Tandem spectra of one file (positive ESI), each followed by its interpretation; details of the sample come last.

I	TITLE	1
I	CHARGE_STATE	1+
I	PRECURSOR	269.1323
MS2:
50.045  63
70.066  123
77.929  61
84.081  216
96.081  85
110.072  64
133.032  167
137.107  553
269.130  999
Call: Low-mass fragments fit 137.107 C8H13N2+, 96.081 C6H10N+, 84.081 C5H10N+. Ranked ion formulas (unconfirmed): C13H21N2O2S+ (63% of fragment height). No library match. Observed at 2.1 min.

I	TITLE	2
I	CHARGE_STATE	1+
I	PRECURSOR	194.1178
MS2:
58.066  202 (C3H8N+)
77.037  18
103.100  18
107.049  37 (C7H7O+)
116.968  37
135.044  595 (C8H7O2+)
138.066  39
149.096  24
188.925  31
194.117  999 (C11H16NO2+ (precursor))
Call: [M]+ of C11H16NO2; best candidate, uncertain: (4-carboxyphenyl)methyl-trimethylazanium, C[N+](C)(C)Cc1ccc(C(=O)O)cc1. Estimated probability 0.57. Observed at 2.1 min.
Possible structures for C11H16NO2 [M]+ (probability): (4-carboxyphenyl)methyl-trimethylazanium, C[N+](C)(C)Cc1ccc(C(=O)O)cc1: 57%; (3-carboxyphenyl)methyl-trimethylazanium, C[N+](C)(C)Cc1cccc(C(=O)O)c1: 6%; something else: 37%

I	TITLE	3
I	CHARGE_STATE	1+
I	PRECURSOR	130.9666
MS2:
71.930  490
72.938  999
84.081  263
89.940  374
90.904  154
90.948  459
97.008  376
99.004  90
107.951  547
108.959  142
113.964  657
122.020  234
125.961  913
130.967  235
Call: Probably not a sample metabolite as such: iron adduct ion, FeC2H5NO2+. Estimated probability 0.97. Observed at 2.2 min.

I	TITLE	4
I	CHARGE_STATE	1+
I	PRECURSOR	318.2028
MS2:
50.926  41
70.066  125 (C4H8N+)
72.082  193 (C4H10N+)
84.082  140 (C5H10N+)
86.097  167 (C5H12N+)
114.092  117 (C6H12NO+)
117.989  58
159.113  999 (C7H15N2O2+)
173.128  96 (C8H17N2O2+)
187.107  190 (C8H15N2O3+)
195.921  54
Call: Tentatively Ser-Val-Leu, CC(C)CC(NC(=O)C(NC(=O)C(N)CO)C(C)C)C(=O)O or a related isomer (C14H27N3O5, [M+H]+). Class: Carboxylic acids and derivatives. Estimated probability 0.51. Observed at 2.0 min.
Possible structures for C14H27N3O5 [M+H]+ (probability): Ser-Val-Ile, CCC(C)C(NC(=O)C(NC(=O)C(N)CO)C(C)C)C(=O)O: 20%; Ser-Val-Leu, CC(C)CC(NC(=O)C(NC(=O)C(N)CO)C(C)C)C(=O)O: 15%; Ser-Leu-Val, CC(C)CC(NC(=O)C(N)CO)C(=O)NC(C(=O)O)C(C)C: 7%; something else: 58%

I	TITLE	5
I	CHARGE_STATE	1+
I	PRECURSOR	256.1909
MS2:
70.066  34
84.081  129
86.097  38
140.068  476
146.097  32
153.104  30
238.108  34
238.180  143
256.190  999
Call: Ion formula probably C14H26NO3+. Observed at 2.1 min.

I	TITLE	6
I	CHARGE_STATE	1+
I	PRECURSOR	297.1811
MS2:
69.071  35 (C5H9+)
70.066  79 (C4H8N+)
84.081  142 (C5H10N+)
86.097  33 (C5H12N+)
110.072  48
116.071  43 (C5H10NO2+)
130.826  32
134.096  46 (C9H12N+)
141.902  32
180.102  127 (C10H14NO2+)
197.127  52
214.993  38
234.101  38
297.181  999 (C15H25N2O4+ (precursor))
Call: Ion formula probably C15H25N2O4+. This ion alone may not settle the call. Estimated probability 0.69. Observed at 2.3 min.

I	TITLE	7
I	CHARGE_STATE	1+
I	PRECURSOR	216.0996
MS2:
84.960  126
157.026  999 (C8H6NaO2+)
169.075  50
192.950  53
216.099  123 (C11H15NNaO2+ (precursor))
Call: Ion formula probably C11H15NNaO2+. This scan alone may not settle the call. Estimated probability 0.86. Observed at 1.9 min.

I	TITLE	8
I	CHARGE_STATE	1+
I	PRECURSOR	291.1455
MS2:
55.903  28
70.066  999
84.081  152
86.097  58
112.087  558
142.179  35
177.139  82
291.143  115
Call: Low-mass fragments fit 112.087 C5H10N3+, 86.097 C5H12N+, 84.081 C5H10N+, 70.066 C4H8N+. Ranked ion formulas (unconfirmed): C14H19N4O3+ (88% of fragment height). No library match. Observed at 2.3 min.

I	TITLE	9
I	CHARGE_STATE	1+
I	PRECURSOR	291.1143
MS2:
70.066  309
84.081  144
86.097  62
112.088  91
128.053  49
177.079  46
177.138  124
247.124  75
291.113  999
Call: Mass differences fit CO2 to 247.124. Low-mass fragments fit 86.097 C5H12N+, 84.081 C5H10N+. No confident formula. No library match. Observed at 2.4 min.

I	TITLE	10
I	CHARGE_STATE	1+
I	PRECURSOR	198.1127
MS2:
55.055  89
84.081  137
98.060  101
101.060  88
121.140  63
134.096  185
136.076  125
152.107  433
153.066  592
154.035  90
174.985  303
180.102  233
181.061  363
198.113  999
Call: Composition C10H16NO3+; not identified further. Observed at 2.2 min.

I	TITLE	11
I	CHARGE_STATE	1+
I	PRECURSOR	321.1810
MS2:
55.055  37 (C4H7+)
70.066  32 (C4H8N+)
84.081  87 (C5H10N+)
86.097  30 (C5H12N+)
98.060  24 (C5H8NO+)
101.060  43 (C5H9O2+)
116.071  25 (C5H10NO2+)
121.076  23 (C7H9N2+)
130.065  23 (C9H8N+)
148.871  20
221.128  222 (C12H17N2O2+)
271.922  23
314.054  19
321.181  999 (C17H25N2O4+ (precursor))
Call: Ion formula probably C17H25N2O4+. This scan alone may not settle the call. Estimated probability 0.71. Observed at 2.3 min.

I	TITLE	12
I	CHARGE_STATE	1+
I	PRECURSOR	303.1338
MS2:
54.056  34
82.023  43
84.081  108 (C5H10N+)
144.102  99 (C7H14NO2+)
146.153  51
169.915  45
171.116  44 (C13H15+)
195.091  750 (C13H11N2+)
207.092  119 (C14H11N2+)
285.123  999 (C16H17N2O3+)
285.152  93
286.126  95
303.135  551 (C16H19N2O4+ (precursor))
Call: [M+H]+ of C16H18N2O4; best candidate, uncertain: Aspergillspin B, OCC(O)C(O)CC(O)c1nccc2c1[nH]c1ccccc12. Estimated probability 0.52. Observed at 2.0 min.
Possible structures for C16H18N2O4 [M+H]+ (probability): Aspergillspin B, OCC(O)C(O)CC(O)c1nccc2c1[nH]c1ccccc12: 52%; something else: 48%

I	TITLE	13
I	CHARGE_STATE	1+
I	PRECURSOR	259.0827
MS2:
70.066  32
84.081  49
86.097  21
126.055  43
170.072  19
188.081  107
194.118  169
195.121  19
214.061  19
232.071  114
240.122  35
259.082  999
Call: Composition C12H11N4O3+; not identified further. This scan alone may not settle the call. Observed at 2.3 min.

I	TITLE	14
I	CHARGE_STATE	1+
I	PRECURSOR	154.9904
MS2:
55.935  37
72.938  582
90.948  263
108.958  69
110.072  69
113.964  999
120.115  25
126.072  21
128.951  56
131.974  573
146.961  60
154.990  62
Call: Likely inorganic or metal-containing ion. Estimated probability 0.80. Observed at 2.0 min.

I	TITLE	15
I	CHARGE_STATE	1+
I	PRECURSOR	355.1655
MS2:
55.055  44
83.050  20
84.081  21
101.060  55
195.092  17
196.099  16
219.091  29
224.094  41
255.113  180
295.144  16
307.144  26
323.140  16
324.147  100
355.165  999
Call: Low-mass fragments fit 101.060 C5H9O2+, 84.081 C5H10N+, 83.050 C5H7O+. Ranked ion formulas (unconfirmed): C20H23N2O4+ (74% of fragment height). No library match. Observed at 2.3 min.

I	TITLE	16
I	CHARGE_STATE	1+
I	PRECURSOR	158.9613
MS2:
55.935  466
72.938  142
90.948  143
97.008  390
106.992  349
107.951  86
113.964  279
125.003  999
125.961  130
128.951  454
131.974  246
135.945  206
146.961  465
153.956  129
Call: Likely inorganic or metal-containing ion. Estimated probability 0.80. Observed at 1.9 min.

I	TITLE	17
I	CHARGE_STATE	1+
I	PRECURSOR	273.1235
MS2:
70.066  72 (C4H8N+)
84.081  118 (C5H10N+)
128.053  70
188.070  55
195.091  273 (C13H11N2+)
202.061  538
209.107  419 (C14H13N2+)
210.112  51
227.117  53
246.051  378
248.068  77
255.113  999 (C15H15N2O2+)
256.116  92
273.123  608 (C15H17N2O3+ (precursor))
Call: Composition C15H17N2O3+; not identified further. This scan alone may not settle the call. Estimated probability 0.95. Observed at 2.4 min.

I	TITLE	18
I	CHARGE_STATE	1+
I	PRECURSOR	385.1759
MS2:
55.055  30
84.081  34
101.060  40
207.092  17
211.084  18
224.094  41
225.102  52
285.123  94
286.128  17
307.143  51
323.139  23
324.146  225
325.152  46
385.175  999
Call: Low-mass fragments fit 101.060 C5H9O2+, 84.081 C5H10N+. Ranked ion formulas (unconfirmed): C21H25N2O5+ (85% of fragment height). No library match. Observed at 2.2 min.

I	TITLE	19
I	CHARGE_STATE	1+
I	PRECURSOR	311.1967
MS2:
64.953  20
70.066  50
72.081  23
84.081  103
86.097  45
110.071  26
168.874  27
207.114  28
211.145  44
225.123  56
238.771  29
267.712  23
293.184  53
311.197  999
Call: Low-mass fragments fit 110.071 C5H8N3+, 86.097 C5H12N+, 84.081 C5H10N+, 72.081 C4H10N+, 70.066 C4H8N+. No confident formula. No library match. Observed at 2.4 min.

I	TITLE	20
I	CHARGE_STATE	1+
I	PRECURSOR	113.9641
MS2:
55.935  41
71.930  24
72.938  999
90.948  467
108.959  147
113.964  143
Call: Probably not a sample metabolite as such: iron adduct ion, FeC2H4NO+. Estimated probability 0.97. Observed at 2.1 min.

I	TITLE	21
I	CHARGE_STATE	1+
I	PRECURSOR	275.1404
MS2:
55.055  93 (C4H7+)
56.050  63 (C3H6N+)
70.066  999 (C4H8N+)
84.081  194 (C5H10N+)
86.097  111 (C5H12N+)
105.979  58
114.055  133 (C5H8NO2+)
116.071  59 (C5H10NO2+)
124.112  275 (C8H14N+)
175.086  85 (C10H11N2O+)
176.070  136 (C10H10NO2+)
227.138  338
266.034  259
275.141  330 (C15H19N2O3+ (precursor))
Call: Ion C15H19N2O3+, likely [M+H]+ of C15H18N2O3; structure open. Estimated probability 0.71. Observed at 2.3 min.

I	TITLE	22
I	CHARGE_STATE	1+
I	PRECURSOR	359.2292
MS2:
70.066  43 (C4H8N+)
72.081  999 (C4H10N+)
84.081  126 (C5H10N+)
86.097  199 (C5H12N+)
116.071  46 (C5H10NO2+)
117.102  361 (C5H13N2O+)
132.102  69 (C6H14NO2+)
157.134  47 (C8H17N2O+)
194.082  59 (C10H12NO3+)
197.129  89 (C10H17N2O2+)
211.108  160 (C10H15N2O3+)
228.134  320 (C10H18N3O3+)
242.149  162
243.134  101 (C11H19N2O4+)
Call: Tentatively Val-Gln-Ile, CCC(C)C(NC(=O)C(CCC(N)=O)NC(=O)C(N)C(C)C)C(=O)O or a related isomer (C16H30N4O5, [M+H]+). Estimated probability 0.51. Observed at 2.3 min.
Possible structures for C16H30N4O5 [M+H]+ (probability): Val-Gln-Ile, CCC(C)C(NC(=O)C(CCC(N)=O)NC(=O)C(N)C(C)C)C(=O)O: 15%; Val-Gln-Leu, CC(C)CC(NC(=O)C(CCC(N)=O)NC(=O)C(N)C(C)C)C(=O)O: 13%; something else: 72%

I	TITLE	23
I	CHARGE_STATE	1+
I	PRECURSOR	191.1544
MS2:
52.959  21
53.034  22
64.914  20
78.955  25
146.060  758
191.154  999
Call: Ion formula probably C12H19N2+. Observed at 2.0 min.

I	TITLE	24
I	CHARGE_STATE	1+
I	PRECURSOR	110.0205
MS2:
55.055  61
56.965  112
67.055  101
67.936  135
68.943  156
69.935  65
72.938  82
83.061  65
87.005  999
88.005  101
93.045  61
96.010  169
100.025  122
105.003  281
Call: Probably not a sample metabolite as such: magnesium adduct ion, MgC2H4N3O+. This scan alone may not settle the call. Estimated probability 0.90. Observed at 2.0 min.

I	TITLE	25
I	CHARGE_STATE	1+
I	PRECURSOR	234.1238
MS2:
70.066  55 (C4H8N+)
83.106  47
84.081  85 (C5H10N+)
121.064  45
122.026  55
146.060  123 (C9H8NO+)
179.081  60
216.113  350 (C12H14N3O+)
234.124  999 (C12H16N3O2+ (precursor))
Call: Ion formula probably C12H16N3O2+. Estimated probability 0.51. Observed at 2.2 min.

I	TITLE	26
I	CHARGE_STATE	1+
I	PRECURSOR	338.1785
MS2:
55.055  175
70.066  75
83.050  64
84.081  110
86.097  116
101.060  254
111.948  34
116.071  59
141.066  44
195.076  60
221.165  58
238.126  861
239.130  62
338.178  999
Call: Ranked ion formulas (unconfirmed): C18H28NO3S+ (60% of fragment height). If right, neutral C18H27NO3S, [M+H]+. If C18H28NO3S+: fragment formulas: 238.126 C13H20NOS+, 116.071 C5H10NO2+, 101.060 C5H9O2+, 86.097 C5H12N+, 84.081 C5H10N+, 83.050 C5H7O+, 70.066 C4H8N+, 55.055 C4H7+. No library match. Observed at 2.4 min.

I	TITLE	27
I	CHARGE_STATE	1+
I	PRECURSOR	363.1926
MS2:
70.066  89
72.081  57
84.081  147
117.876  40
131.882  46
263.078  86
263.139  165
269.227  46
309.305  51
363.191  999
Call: Low-mass fragments fit 84.081 C5H10N+, 72.081 C4H10N+, 70.066 C4H8N+. No confident formula. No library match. Observed at 2.2 min.

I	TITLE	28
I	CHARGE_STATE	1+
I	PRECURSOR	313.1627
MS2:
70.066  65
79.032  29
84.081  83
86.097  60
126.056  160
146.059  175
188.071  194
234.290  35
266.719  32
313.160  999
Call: Low-mass fragments fit 126.056 C6H8NO2+, 86.097 C5H12N+, 84.081 C5H10N+, 70.066 C4H8N+. No confident formula. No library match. Observed at 2.2 min.

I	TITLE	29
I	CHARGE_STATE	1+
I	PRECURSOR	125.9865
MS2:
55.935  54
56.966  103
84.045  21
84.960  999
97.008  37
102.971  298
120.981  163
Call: Probably not a sample metabolite as such: calcium adduct ion, CaC3H4NO2+. Estimated probability 0.65. Observed at 2.2 min.

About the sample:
Species: Rattus norvegicus
Mass spectrometer: Q Exactive
Study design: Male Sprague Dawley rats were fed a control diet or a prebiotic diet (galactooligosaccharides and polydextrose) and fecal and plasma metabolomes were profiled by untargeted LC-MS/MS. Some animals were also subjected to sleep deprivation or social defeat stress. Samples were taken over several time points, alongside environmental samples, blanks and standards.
Time: time point 1
Treatment: control diet
Strain: Sprague Dawley
Method: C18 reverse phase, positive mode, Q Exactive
Latitude and longitude as deposited: 42.06 N, 87.67 W
Material: feces
Extract: methanol-water methanol-water (1:1)
Data set: ONR Primary - Stool and Plasma
